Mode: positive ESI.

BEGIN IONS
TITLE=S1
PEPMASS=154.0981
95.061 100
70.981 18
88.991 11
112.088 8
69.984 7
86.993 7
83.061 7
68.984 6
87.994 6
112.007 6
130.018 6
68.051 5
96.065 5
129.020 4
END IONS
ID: [M+H]+ of C7H11N3O; a weak lead is N-Acetylhistamine, CC(=O)NCCc1c[nH]cn1 or something close to it. This scan alone may not settle the call. RT = 0.3 min.
Structure candidates for C7H11N3O [M+H]+, most likely first: N-Acetylhistamine, CC(=O)NCCc1c[nH]cn1: 42%; something else: 58%
Fragment ions: 68.051: C4H6N+ loss of C3H6N2O; 83.061: C4H7N2+ loss of C3H5NO; 95.061: C5H7N2+ loss of C2H5NO; 112.088: C5H10N3+ loss of C2H2O

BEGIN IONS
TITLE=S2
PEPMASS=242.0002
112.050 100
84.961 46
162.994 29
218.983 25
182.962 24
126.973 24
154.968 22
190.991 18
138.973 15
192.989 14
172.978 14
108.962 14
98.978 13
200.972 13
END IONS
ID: Reads as inorganic or metal-containing ion. This scan alone may not settle the call. RT = 0.3 min

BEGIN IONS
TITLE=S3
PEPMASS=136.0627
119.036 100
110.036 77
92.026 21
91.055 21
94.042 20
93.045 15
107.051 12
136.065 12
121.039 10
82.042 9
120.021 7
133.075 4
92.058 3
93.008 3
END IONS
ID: Ion formula C5H6N5+; adduct and structure open. Likely class: Imidazopyrimidines. This scan alone may not settle the call. RT = 0.4 min.
Fragment ions: 82.042: C3H4N3+ loss of C2H2N2; 92.026: C4H2N3+ loss of CH4N2; 94.042: C4H4N3+ loss of CH2N2; 119.036: C5H3N4+ loss of NH3

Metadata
Organism: Mus musculus
MS platform: maXis
Preparation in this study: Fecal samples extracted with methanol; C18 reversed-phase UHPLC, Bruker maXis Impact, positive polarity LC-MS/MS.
Extract: methanol
Method: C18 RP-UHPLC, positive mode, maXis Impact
Material: feces
Data set: SEED Mouse Fecal
